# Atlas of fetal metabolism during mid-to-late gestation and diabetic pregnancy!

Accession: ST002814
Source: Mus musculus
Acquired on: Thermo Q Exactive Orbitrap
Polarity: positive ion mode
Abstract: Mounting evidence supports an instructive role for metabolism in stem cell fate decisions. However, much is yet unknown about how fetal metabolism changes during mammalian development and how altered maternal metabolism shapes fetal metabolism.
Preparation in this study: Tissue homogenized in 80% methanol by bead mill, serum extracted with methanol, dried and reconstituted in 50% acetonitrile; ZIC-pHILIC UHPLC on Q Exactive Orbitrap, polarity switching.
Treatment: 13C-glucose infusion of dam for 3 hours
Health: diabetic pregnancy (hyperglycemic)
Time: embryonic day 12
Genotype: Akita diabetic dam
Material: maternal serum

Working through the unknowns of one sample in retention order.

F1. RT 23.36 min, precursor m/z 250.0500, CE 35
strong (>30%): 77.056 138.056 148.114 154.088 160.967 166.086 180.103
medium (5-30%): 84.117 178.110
Tentative composition C7H17KNO4S+. This ion alone may not settle the call. Much of the strong signal is not assigned to this ion.

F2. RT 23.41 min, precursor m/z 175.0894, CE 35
strong (>30%): 88.022 [C3H6NS+ (loss of C4H9NO)] 130.032 [C5H8NOS+ (loss of C2H7N)]
weak (<5%): 51.512 62.832 83.663 87.784 116.377 163.205
Tentative composition C7H15N2OS+.
Structure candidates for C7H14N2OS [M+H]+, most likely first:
- N,N-dimethylmorpholine-4-carbothioamide, CN(C)C(=S)N1CCOCC1 0.35
- not listed 0.65

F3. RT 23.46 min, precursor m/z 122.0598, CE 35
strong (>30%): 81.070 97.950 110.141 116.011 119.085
Tentative composition C7H8NO+. Much of the strong signal is not assigned to this ion.

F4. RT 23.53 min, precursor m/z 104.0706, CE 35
strong (>30%): 86.060 [C4H8NO+ (loss of H2O)] 104.071 [C4H10NO2+ (precursor)]
medium (5-30%): 57.034 [C3H5O+ (loss of CH5NO)] 58.066 [C3H8N+ (loss of CH2O2)] 70.011
[M+H]+ of C4H9NO2; best candidate, uncertain: 3-aminoisobutanoic acid, CC(CN)C(=O)O.
Structure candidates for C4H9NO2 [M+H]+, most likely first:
- 3-aminoisobutanoic acid, CC(CN)C(=O)O 0.62
- not listed 0.38

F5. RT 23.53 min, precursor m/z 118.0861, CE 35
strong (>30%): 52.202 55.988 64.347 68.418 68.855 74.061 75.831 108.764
The ion is C5H12NO2+. This scan alone may not settle the call. Much of the strong signal is not assigned to this ion.

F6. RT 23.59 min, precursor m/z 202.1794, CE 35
strong (>30%): 102.091 [C5H12NO+] 202.180 [C11H24NO2+ (precursor)]
medium (5-30%): 62.061 [C2H8NO+]
weak (<5%): 59.053 85.065 [C5H9O+] 102.062 102.118 123.116 138.905 146.118 [C7H16NO2+ (loss of C4H8)] 149.157
[M+H]+ of C11H23NO2, probably 4-Hydroxy-1-(2-hydroxyethyl)-2,2,6,6-tetramethylpiperidine, CC1(C)CC(O)CC(C)(C)N1CCO. Likely class: Piperidines.
Structure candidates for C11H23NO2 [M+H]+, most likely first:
- 4-Hydroxy-1-(2-hydroxyethyl)-2,2,6,6-tetramethylpiperidine, CC1(C)CC(O)CC(C)(C)N1CCO 0.78
- 1-(2-hydroxyethyl)-2,2,5,6-tetramethylpiperidin-4-ol, CC1C(O)CC(C)(C)N(CCO)C1C 0.04
- 1-(2-hydroxyethyl)-2,2,5,5-tetramethylpiperidin-4-ol, CC1(C)CN(CCO)C(C)(C)CC1O 0.04
- not listed 0.14

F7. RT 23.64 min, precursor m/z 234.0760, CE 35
strong (>30%): 144.993 [C3H6NaO3S+ (loss of C4H11NO)] 234.074 [C7H17NNaO4S+ (precursor)]
medium (5-30%): 111.044 [C6H7O2+] 112.073 [C4H11NNaO+] 155.070 173.081 217.108
weak (<5%): 106.909 176.117 193.096
[M+Na]+ of C7H17NO4S; best candidate, uncertain: C[N+](C)(CCO)CCCS(=O)(=O)[O-]. Likely class: Organic sulfonic acids and derivatives.
Structure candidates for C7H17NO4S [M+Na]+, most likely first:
- C[N+](C)(CCO)CCCS(=O)(=O)[O-] 0.59
- not listed 0.41

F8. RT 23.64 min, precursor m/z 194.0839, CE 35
strong (>30%): 72.081 [C4H10N+] 147.080 194.084 [C7H16NO3S+ (precursor)]
medium (5-30%): 87.045 [C4H7O2+] 123.011 [C3H7O3S+ (loss of C4H9N)] 135.044
weak (<5%): 71.074 134.173 135.117 141.020
Ion C7H16NO3S+, likely [M+H-H2O]+ of C7H17NO4S; structure open. This scan alone may not settle the call.
Structure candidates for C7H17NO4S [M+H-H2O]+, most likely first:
- 3-[2-hydroxypropyl(methyl)amino]propane-1-sulfonic acid, CC(O)CN(C)CCCS(=O)(=O)O 0.32
- not listed 0.68

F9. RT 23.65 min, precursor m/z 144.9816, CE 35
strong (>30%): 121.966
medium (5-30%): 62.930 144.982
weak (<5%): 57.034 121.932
Reads as inorganic or metal-containing ion.

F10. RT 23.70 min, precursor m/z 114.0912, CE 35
strong (>30%): 70.066 [C4H8N+ (loss of C2H4O)] 88.076 [C4H10NO+ (loss of C2H2)] 91.286
medium (5-30%): 54.789 62.695
Ion C6H12NO+, likely [M+H]+ of C6H11NO; structure open.
Structure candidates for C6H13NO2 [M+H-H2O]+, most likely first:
- 4-(2-Hydroxyethyl)morpholine, OCCN1CCOCC1 0.16
- not listed 0.84

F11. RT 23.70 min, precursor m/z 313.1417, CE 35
strong (>30%): 91.055 [C7H7+] 149.023 [C8H5O3+]
medium (5-30%): 193.134
weak (<5%): 91.031 91.076 116.127 149.096 164.107 176.106 194.118 221.128 239.140
Likely Benzyl butyl phthalate, CCCCOC(=O)c1ccccc1C(=O)OCc1ccccc1 or a close isomer (C19H20O4, [M+H]+). Likely class: Benzene and substituted derivatives.
Structure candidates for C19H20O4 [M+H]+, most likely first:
- Benzyl butyl phthalate, CCCCOC(=O)c1ccccc1C(=O)OCc1ccccc1 0.86
- not listed 0.14

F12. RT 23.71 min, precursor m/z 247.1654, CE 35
strong (>30%): 124.087 [C6H10N3+]
medium (5-30%): 148.087 [C8H10N3+ (loss of C4H9N3)]
weak (<5%): 59.030 87.114 165.113 [C8H13N4+ (loss of C4H6N2)] 189.113
Tentative composition C12H19N6+.

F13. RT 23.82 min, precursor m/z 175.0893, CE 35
strong (>30%): 88.022 [C3H6NS+ (loss of C4H9NO)] 130.032 [C5H8NOS+ (loss of C2H7N)]
medium (5-30%): 175.091 [C7H15N2OS+ (precursor)]
weak (<5%): 86.006 [C3H4NS+ (loss of C4H11NO)]
[M+H]+ of C7H14N2OS; best candidate, uncertain: N,N-dimethylmorpholine-4-carbothioamide, CN(C)C(=S)N1CCOCC1.
Structure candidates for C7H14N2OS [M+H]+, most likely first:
- N,N-dimethylmorpholine-4-carbothioamide, CN(C)C(=S)N1CCOCC1 0.60
- not listed 0.40

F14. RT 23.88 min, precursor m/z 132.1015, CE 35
strong (>30%): 86.097 [C5H12N+ (loss of CH2O2)]
medium (5-30%): 59.985 61.971 105.005 125.153
Ion C6H14NO2+, likely [M+H]+ of C6H13NO2; structure open. Likely class: Carboxylic acids and derivatives.
Structure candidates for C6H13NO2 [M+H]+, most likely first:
- Isoleucine, CCC(C)C(N)C(=O)O 0.27
- Leucine, CC(C)CC(N)C(=O)O 0.06
- not listed 0.67

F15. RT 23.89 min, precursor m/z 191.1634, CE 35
strong (>30%): 59.050 [C3H7O+] 108.904
medium (5-30%): 73.065 [C4H9O+] 74.924 117.074 149.931 157.163
Ion C10H23O3+, likely [M+H]+ of C10H22O3; structure open. Likely class: Organooxygen compounds.

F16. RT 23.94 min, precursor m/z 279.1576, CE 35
strong (>30%): 149.023 [C8H5O3+]
weak (<5%): 57.071 167.034 167.086
Ion C16H23O4+, likely [M+H]+ of C16H22O4; structure open. Likely class: Benzene and substituted derivatives.
Structure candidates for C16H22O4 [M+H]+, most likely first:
- Dibutyl phthalate, CCCCOC(=O)c1ccccc1C(=O)OCCCC 0.27
- Diisobutyl phthalate, CC(C)COC(=O)c1ccccc1C(=O)OCC(C)C 0.07
- Octyl hydrogen phthalate, CCCCCCCCOC(=O)c1ccccc1C(=O)O 0.06
- not listed 0.60
